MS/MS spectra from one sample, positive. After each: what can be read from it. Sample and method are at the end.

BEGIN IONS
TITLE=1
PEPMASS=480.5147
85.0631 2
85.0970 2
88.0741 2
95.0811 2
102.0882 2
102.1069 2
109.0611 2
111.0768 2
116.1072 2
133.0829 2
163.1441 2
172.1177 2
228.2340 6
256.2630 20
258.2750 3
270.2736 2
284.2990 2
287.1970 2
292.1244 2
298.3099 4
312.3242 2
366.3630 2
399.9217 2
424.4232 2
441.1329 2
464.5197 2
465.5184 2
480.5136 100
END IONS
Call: Likely formula C32H65NO ([M+H]+, ion C32H66NO+). Elutes at 617 s.

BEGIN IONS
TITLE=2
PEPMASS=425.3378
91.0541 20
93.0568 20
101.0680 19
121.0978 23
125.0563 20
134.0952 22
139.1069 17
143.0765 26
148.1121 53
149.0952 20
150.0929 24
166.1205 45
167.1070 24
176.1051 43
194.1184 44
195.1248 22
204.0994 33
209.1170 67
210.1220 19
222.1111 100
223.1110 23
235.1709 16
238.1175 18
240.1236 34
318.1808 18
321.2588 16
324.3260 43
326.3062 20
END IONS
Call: Low-mass fragments fit 148.1121 C10H14N+, 91.0541 C7H7+. Possible markers: 91.0541 (benzyl or tropylium). Candidate ion formulas, none certain: C24H45N2O4+ 0.40. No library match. Elutes at 547 s.

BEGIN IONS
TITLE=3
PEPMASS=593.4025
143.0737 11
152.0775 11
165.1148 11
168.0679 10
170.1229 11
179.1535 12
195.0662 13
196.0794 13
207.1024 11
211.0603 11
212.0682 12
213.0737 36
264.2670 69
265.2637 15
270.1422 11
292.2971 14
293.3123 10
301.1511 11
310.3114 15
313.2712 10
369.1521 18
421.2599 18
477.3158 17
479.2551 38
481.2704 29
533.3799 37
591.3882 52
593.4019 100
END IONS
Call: Best ion formula, uncertain: C32H58NaO8+. This spectrum alone may not be enough to confirm it. Elutes at 626 s.

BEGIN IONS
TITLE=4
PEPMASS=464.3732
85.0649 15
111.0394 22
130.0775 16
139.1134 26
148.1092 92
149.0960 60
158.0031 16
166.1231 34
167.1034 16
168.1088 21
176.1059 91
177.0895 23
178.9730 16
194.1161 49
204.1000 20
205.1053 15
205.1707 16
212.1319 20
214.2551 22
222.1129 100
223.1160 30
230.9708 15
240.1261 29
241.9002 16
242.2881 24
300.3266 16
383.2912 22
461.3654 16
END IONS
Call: Best ion formula, uncertain: C28H50NO4+. Estimated probability 0.81. Elutes at 610 s.
Peak formulas, by exact mass: 383.2912 = C26H39O2+ (loss of C2H11NO2) | 300.3266 = C19H42NO+ (loss of C9H8O3) | 222.1129 = C12H16NO3+ | 204.1000 = C12H14NO2+ | 194.1161 = C11H16NO2+ | 177.0895 = C11H13O2+ | 176.1059 = C11H14NO+ | 166.1231 = C10H16NO+ | 149.0960 = C10H13O+ | 130.0775 = C10H10+• | 85.0649 = C5H9O+

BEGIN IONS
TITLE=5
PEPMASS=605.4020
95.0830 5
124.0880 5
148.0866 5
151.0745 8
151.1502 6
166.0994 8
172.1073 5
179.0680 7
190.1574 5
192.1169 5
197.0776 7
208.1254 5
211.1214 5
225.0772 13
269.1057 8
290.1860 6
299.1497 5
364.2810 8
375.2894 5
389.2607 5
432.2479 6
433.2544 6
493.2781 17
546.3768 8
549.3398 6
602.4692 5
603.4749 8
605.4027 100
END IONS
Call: Likely formula C33H58O8 ([M+Na]+, ion C33H58NaO8+). This ion alone may not settle the call. Estimated probability 0.75. Elutes at 634 s.
Peak formulas, by exact mass: 605.4027 = C33H58NaO8+ precursor | 549.3398 = C29H50NaO8+ (loss of C4H8) | 493.2781 = C25H42NaO8+ (loss of C8H16) | 433.2544 = C23H38NaO6+ (loss of C10H20O2) | 432.2479 = C23H37NaO6+• | 299.1497 = C15H23O6+ | 225.0772 = C11H13O5+ | 208.1254 = C16H16+• | 197.0776 = C8H14NaO4+ | 179.0680 = C8H12NaO3+ | 166.0994 = C10H14O2+• | 151.0745 = C9H11O2+

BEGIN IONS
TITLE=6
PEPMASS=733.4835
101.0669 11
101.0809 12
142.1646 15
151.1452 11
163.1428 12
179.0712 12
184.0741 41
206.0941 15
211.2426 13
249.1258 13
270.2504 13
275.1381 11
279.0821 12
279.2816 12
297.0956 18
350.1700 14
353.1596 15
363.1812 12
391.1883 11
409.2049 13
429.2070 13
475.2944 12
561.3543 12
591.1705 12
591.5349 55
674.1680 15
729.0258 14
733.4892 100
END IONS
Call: Low-mass fragments fit 163.1428 C7H19N2O2+, 101.0809 C3H9N4+. No formula scored well. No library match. Elutes at 684 s.

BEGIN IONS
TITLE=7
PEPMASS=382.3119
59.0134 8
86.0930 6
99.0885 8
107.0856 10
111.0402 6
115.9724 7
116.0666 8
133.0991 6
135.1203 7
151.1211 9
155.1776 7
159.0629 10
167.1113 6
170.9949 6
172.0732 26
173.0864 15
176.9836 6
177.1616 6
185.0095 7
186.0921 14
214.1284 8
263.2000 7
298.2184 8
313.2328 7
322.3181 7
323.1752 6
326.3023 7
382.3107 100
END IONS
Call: Best ion formula, uncertain: C26H40NO+. A better scan would help confirm this. Elutes at 531 s.

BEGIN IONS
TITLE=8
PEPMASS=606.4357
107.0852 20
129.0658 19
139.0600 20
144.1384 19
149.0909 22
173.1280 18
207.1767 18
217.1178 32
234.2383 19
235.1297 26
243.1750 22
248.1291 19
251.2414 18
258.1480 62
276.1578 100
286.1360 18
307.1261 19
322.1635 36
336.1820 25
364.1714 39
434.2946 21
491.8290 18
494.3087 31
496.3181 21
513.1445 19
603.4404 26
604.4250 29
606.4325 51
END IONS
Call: Low-mass fragments fit 149.0909 C5H13N2O3+, 107.0852 C8H11+. No formula scored well. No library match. Elutes at 611 s.

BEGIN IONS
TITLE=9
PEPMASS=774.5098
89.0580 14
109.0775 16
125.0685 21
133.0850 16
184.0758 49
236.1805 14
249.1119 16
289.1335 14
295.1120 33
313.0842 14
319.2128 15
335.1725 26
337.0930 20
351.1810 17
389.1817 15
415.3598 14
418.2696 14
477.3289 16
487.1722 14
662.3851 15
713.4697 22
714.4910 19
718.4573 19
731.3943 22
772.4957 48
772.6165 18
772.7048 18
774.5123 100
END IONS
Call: Losses from the precursor: C2H4O2 to 714.4910. No formula scored well. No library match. Elutes at 629 s.

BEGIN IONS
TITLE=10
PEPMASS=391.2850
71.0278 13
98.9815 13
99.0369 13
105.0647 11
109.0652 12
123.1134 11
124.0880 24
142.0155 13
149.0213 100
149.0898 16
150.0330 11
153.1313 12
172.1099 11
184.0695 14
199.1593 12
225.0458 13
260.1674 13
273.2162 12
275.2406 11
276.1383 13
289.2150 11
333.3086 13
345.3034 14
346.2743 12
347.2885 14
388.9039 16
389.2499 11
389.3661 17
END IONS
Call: Best ion formula, uncertain: C24H39O4+. Some main peaks are unassigned, so the spectrum may be mixed. Elutes at 599 s.

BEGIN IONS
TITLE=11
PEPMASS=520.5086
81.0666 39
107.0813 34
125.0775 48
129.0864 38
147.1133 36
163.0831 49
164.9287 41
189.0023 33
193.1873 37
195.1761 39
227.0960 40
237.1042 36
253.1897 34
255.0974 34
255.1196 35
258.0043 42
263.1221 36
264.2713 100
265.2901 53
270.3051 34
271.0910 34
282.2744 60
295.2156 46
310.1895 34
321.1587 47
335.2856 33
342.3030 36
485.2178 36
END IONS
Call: Best ion formula, uncertain: C34H66NO2+. Some main peaks are unassigned, so the spectrum may be mixed. Elutes at 527 s.

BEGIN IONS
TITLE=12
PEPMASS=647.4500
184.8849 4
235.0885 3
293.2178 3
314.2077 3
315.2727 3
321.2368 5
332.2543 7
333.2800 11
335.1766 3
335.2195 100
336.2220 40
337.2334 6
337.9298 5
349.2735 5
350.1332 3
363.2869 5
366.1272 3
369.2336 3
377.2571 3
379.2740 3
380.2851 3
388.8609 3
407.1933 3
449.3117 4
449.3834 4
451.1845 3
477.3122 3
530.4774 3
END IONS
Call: Best ion formula, uncertain: C36H64NaO8+. Estimated probability 0.54. Elutes at 533 s.
Peak formulas, by exact mass: 449.3117 = C23H45O8+ (loss of C13H19Na) | 337.2334 = C18H34NaO4+ | 333.2800 = C22H37O2+

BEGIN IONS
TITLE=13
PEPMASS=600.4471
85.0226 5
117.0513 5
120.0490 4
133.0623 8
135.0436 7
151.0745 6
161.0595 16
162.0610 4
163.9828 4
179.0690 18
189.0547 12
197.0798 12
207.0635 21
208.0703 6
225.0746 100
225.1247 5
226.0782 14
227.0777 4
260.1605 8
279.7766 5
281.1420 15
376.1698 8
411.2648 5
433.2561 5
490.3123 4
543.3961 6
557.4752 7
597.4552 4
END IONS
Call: Likely formula C33H58O8 ([M+NH4]+, ion C33H62NO8+). Estimated probability 0.77. Elutes at 637 s.
Peak formulas, by exact mass: 281.1420 = C18H19NO2+• | 225.0746 = C11H13O5+ | 207.0635 = C11H11O4+ | 197.0798 = C10H13O4+ | 189.0547 = C11H9O3+ | 179.0690 = C10H11O3+ | 163.9828 = C3H2NO7+ | 161.0595 = C10H9O2+ | 151.0745 = C9H11O2+ | 135.0436 = C8H7O2+

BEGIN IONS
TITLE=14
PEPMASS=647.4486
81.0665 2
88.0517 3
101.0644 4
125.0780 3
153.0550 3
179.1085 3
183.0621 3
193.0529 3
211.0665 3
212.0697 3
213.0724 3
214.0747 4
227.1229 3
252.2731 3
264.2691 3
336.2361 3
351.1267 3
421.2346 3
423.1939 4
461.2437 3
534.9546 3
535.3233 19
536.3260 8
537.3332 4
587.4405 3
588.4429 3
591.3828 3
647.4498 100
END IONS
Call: Losses from the precursor: C4H8 to 591.3828. Low-mass fragments fit 153.0550 C8H9O3+. No formula scored well. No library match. Elutes at 701 s.

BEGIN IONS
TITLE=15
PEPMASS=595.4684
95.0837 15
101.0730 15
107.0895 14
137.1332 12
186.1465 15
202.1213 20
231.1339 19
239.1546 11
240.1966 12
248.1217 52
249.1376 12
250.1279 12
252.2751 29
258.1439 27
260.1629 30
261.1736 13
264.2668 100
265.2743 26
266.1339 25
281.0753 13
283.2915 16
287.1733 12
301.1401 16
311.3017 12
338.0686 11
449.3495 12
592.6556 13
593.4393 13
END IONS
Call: Low-mass fragments fit 137.1332 C10H17+. No formula scored well. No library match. Elutes at 608 s.

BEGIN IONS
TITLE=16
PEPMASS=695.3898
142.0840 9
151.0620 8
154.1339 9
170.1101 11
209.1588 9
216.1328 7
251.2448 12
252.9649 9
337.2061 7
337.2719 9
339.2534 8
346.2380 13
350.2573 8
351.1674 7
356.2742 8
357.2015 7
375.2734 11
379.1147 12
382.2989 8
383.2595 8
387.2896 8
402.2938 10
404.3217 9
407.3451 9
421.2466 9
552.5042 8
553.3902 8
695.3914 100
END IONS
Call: Best ion formula, uncertain: C39H60KO8+. This ion alone may not settle the call. Elutes at 520 s.

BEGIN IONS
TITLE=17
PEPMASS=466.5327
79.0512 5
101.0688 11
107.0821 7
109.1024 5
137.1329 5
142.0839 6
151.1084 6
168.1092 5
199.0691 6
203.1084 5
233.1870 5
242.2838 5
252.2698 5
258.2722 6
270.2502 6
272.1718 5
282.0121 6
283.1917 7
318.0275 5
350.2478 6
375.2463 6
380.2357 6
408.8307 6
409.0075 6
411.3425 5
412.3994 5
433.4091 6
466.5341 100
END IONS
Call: Best ion formula, uncertain: C32H68N+. A better scan would help confirm this. Elutes at 717 s.

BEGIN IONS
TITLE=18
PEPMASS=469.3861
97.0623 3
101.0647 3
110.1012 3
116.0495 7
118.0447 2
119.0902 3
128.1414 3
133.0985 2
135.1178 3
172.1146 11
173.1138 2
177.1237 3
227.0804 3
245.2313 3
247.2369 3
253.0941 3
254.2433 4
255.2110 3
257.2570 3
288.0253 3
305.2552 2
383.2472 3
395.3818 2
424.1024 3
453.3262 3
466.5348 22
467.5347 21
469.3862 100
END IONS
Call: Low-mass fragments fit 135.1178 C10H15+, 116.0495 C8H6N+. No formula scored well. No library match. Elutes at 621 s.

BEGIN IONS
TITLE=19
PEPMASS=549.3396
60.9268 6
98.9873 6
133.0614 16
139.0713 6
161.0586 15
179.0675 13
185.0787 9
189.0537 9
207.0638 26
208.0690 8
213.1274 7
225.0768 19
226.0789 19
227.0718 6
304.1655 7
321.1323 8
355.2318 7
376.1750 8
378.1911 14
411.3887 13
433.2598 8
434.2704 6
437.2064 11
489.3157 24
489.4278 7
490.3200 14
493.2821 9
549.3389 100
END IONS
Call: Best ion formula, uncertain: C29H50NaO8+. A better scan would help confirm this. Elutes at 575 s.

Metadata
Organism or sample type: Pseudomonas aeruginosa
Acquired on: maXis
This injection: strain: PA14; treatment: no bicarbonate (control)
Data set: Bicarbonate and Pseudomonas 3D
Repository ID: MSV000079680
